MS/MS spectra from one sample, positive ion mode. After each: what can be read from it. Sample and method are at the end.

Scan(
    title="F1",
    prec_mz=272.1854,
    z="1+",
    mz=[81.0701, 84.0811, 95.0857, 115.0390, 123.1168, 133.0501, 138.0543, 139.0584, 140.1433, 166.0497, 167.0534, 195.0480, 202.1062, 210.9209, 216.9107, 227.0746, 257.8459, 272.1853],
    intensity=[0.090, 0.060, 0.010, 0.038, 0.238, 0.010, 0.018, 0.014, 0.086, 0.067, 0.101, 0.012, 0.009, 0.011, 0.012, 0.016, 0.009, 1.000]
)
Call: Tentatively COC(=O)CCC(=O)OC1CC(C)(C)NC(C)(C)C1 or a related isomer (C14H25NO4, [M+H]+). RT 2.0 min.
Fragment ions: 272.1853: precursor; 140.1433: C9H18N+; 138.0543: C7H8NO2+; 133.0501: C5H9O4+; 123.1168: C9H15+; 115.0390: C5H7O3+; 95.0857: C7H11+; 84.0811: C5H10N+; 81.0701: C6H9+
Candidates for C14H25NO4 [M+H]+, with the chance of each: COC(=O)CCC(=O)OC1CC(C)(C)NC(C)(C)C1, p=0.38; CC1(C)CC(OC(=O)CCCC(=O)O)CC(C)(C)N1, p=0.37; not listed, p=0.25

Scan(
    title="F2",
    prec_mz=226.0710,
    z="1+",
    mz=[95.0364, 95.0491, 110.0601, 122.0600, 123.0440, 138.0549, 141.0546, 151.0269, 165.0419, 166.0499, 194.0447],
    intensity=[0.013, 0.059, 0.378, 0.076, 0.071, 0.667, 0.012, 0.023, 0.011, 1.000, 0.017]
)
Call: Tentatively HDMBOA, COc1ccc2c(c1)OC(O)C(=O)N2OC (C10H11NO5, [M+H]+). RT 2.0 min.
Fragment ions: 166.0499: C8H8NO3+; 138.0549: C7H8NO2+; 123.0440: C7H7O2+; 122.0600: C7H8NO+; 110.0601: C6H8NO+; 95.0491: C6H7O+
Candidates for C10H11NO5 [M+H]+, with the chance of each: HDMBOA, COc1ccc2c(c1)OC(O)C(=O)N2OC, p=0.66; COC(=O)C(=O)Nc1cc(OC)ccc1O (in silico), p=0.03; not listed, p=0.31

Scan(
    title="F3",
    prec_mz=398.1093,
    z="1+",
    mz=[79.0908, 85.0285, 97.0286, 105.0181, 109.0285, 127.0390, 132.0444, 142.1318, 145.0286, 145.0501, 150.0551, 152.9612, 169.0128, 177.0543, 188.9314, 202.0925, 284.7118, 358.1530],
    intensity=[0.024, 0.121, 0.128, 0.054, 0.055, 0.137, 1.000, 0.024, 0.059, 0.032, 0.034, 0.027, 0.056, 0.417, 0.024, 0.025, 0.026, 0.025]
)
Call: Ion C17H20NO10+, likely [M+H]+ of C17H19NO10; structure open. This scan alone may not settle the call. RT 2.0 min.
Fragment ions: 177.0543: C10H9O3+; 169.0128: C7H5O5+; 145.0286: C9H5O2+; 132.0444: C8H6NO+; 127.0390: C6H7O3+; 109.0285: C6H5O2+; 105.0181: C3H5O4+; 97.0286: C5H5O2+; 85.0285: C4H5O2+
Candidates for C17H19NO10 [M+H]+, with the chance of each: O=C(O)CC(=O)OCC1OC(OC2C(O)=Nc3ccccc32)C(O)C(O)C1O (in silico), p=0.15; not listed, p=0.85

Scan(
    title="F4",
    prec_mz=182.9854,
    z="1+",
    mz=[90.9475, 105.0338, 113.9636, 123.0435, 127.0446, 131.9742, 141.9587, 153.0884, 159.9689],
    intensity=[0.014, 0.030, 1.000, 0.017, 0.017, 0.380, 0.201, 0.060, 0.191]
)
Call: Reads as inorganic or metal-containing ion. RT 2.0 min.

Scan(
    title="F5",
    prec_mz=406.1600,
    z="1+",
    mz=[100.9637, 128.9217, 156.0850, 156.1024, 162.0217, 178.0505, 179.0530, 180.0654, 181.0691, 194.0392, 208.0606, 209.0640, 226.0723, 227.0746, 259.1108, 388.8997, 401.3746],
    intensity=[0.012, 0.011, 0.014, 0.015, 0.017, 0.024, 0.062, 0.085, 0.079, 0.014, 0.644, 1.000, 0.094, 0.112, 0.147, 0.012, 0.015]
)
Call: Ranked ion formulas (unconfirmed): C19H24N3O7+ 0.13. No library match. RT 2.0 min.

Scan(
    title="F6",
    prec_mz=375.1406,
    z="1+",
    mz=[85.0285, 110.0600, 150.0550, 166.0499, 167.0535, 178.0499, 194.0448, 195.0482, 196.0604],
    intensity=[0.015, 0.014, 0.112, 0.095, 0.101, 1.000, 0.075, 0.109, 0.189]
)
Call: Tentatively HMBOA + O-Hex, COc1ccc2c(c1)OC(OC1OC(CO)C(O)C(O)C1O)C(=O)N2 or a related isomer (C15H19NO9, [M+NH4]+). RT 2.0 min.
Fragment ions: 196.0604: C9H10NO4+; 194.0448: C9H8NO4+; 178.0499: C9H8NO3+; 166.0499: C8H8NO3+; 150.0550: C8H8NO2+
Candidates for C15H19NO9 [M+NH4]+, with the chance of each: HMBOA + O-Hex, COc1ccc2c(c1)OC(OC1OC(CO)C(O)C(O)C1O)C(=O)N2, p=0.69; CON1C(=O)C(OC2OC(CO)C(O)C(O)C2O)Oc2ccccc21, p=0.05; COc1ccc2c(c1)OC(C1OC(CO)C(O)C(O)C1O)C(=O)N2O, p=0.04; not listed, p=0.22

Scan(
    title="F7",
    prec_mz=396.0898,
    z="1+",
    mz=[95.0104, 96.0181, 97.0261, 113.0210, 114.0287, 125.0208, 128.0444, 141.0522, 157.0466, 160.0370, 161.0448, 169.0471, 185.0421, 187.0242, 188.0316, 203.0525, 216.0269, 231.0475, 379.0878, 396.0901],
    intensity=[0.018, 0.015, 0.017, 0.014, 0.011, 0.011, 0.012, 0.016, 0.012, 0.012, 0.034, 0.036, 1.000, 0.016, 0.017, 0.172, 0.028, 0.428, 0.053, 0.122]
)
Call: [M+Na]+ of C15H19NO10; probably DIMBOA + O-Hex, COc1ccc2c(c1)OC(OC1OC(CO)C(O)C(O)C1O)C(=O)N2O or a near isomer. RT 2.1 min.
Fragment ions: 396.0901: precursor; 231.0475: C7H12NaO7+; 203.0525: C6H12NaO6+; 185.0421: C6H10NaO5+
Candidates for C15H19NO10 [M+Na]+, with the chance of each: DIMBOA + O-Hex, COc1ccc2c(c1)OC(OC1OC(CO)C(O)C(O)C1O)C(=O)N2O, p=0.86; not listed, p=0.14

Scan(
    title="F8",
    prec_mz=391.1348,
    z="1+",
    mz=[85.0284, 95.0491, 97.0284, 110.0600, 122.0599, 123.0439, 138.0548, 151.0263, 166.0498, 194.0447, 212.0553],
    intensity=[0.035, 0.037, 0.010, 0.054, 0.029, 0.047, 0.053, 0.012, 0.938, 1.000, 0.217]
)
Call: [M+NH4]+ of C15H19NO10; probably DIMBOA + O-Hex, COc1ccc2c(c1)OC(OC1OC(CO)C(O)C(O)C1O)C(=O)N2O or a near isomer. Class: Organooxygen compounds. RT 2.1 min.
Fragment ions: 212.0553: C9H10NO5+; 194.0447: C9H8NO4+; 166.0498: C8H8NO3+; 138.0548: C7H8NO2+; 123.0439: C7H7O2+; 110.0600: C6H8NO+
Candidates for C15H19NO10 [M+NH4]+, with the chance of each: DIMBOA + O-Hex, COc1ccc2c(c1)OC(OC1OC(CO)C(O)C(O)C1O)C(=O)N2O, p=0.90; not listed, p=0.10

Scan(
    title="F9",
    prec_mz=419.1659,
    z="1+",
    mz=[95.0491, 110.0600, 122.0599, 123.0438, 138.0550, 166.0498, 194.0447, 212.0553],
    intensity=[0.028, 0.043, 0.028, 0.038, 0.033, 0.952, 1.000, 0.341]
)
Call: Ion C17H27N2O10+, likely [M+NH4]+ of C17H23NO10; structure open. RT 2.1 min.
Fragment ions: 212.0553: C9H10NO5+; 194.0447: C9H8NO4+; 166.0498: C8H8NO3+; 110.0600: C6H8NO+

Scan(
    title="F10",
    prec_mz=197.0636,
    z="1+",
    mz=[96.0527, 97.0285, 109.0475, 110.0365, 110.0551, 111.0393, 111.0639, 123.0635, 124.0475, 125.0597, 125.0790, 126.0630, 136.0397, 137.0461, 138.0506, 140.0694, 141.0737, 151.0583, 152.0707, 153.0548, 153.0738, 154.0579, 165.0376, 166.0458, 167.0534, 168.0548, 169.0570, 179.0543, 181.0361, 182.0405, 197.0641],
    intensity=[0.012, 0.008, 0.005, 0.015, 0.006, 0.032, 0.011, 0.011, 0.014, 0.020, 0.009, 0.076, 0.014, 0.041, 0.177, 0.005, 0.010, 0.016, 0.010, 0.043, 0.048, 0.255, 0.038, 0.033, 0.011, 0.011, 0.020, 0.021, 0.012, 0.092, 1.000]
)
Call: Composition C9H10NO4+; not identified further. What was isolated is the M+1 isotope of that ion. RT 2.1 min.

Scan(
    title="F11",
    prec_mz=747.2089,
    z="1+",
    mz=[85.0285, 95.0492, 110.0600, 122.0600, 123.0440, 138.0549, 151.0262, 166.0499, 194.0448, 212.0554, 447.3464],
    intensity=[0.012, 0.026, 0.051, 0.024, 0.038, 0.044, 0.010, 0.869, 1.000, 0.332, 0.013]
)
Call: Best ion formula, uncertain: C30H39N2O20+. Class: Organooxygen compounds. RT 2.1 min.
Fragment ions: 212.0554: C9H10NO5+; 194.0448: C9H8NO4+; 166.0499: C8H8NO3+; 138.0549: C7H8NO2+; 110.0600: C6H8NO+
Candidates for C15H19NO10 [2M+H]+, with the chance of each: DIMBOA + O-Hex, COc1ccc2c(c1)OC(OC1OC(CO)C(O)C(O)C1O)C(=O)N2O, p=0.30; not listed, p=0.70

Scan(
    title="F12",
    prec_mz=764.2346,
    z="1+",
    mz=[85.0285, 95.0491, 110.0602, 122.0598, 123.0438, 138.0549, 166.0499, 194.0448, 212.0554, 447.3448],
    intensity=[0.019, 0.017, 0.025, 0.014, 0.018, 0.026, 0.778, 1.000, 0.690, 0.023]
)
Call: Ion C30H42N3O20+, likely [2M+NH4]+ of C15H19NO10; structure open. This ion alone may not settle the call. RT 2.1 min.
Fragment ions: 212.0554: C9H10NO5+; 194.0448: C9H8NO4+; 166.0499: C8H8NO3+

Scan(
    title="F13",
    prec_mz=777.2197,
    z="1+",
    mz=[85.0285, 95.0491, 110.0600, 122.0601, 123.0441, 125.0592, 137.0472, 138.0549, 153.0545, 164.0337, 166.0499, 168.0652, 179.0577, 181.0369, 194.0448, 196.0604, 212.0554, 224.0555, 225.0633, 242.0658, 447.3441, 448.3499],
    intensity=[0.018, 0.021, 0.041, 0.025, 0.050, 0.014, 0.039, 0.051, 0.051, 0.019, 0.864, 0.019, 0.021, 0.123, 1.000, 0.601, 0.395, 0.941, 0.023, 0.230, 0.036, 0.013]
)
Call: Low-mass fragments fit 153.0545 C8H9O3+, 138.0549 C7H8NO2+. No confident formula. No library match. RT 2.1 min.

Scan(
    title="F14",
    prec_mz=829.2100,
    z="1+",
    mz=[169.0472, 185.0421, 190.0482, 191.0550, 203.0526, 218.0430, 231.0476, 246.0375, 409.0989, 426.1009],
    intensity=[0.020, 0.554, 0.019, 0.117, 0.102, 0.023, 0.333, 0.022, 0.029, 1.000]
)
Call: Best ion formula, uncertain: C32H42N2NaO22+. Class: Organooxygen compounds. RT 2.1 min.
Fragment ions: 426.1009: C16H21NNaO11+; 231.0476: C7H12NaO7+; 203.0526: C6H12NaO6+; 191.0550: C7H11O6+; 185.0421: C6H10NaO5+

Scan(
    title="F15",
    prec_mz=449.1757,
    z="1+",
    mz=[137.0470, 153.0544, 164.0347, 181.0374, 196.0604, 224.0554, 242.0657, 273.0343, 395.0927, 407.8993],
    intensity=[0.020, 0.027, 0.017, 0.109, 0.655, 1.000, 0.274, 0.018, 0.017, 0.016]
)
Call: Ion C18H29N2O11+, likely [M+NH4]+ of C18H25NO11; structure open. RT 2.1 min.
Fragment ions: 242.0657: C10H12NO6+; 224.0554: C10H10NO5+; 196.0604: C9H10NO4+; 181.0374: C8H7NO4+•

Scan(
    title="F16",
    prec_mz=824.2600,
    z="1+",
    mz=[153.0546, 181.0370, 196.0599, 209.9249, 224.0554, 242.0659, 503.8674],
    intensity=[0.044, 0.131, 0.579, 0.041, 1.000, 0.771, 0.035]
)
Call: Ion C32H46N3O22+, likely [2M+NH4]+ of C16H21NO11; structure open. This ion alone may not settle the call. RT 2.1 min.
Fragment ions: 242.0659: C10H12NO6+; 224.0554: C10H10NO5+; 196.0599: C9H10NO4+; 181.0370: C8H7NO4+•; 153.0546: C8H9O3+

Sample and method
Sample origin: Zea mays, Bacillus subtilis
Mass spectrometer: Q-Exactive
Preparation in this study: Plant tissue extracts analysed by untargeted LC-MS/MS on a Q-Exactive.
Material: root
Time: time point T1
Project: Corn Time Laps II
Keywords: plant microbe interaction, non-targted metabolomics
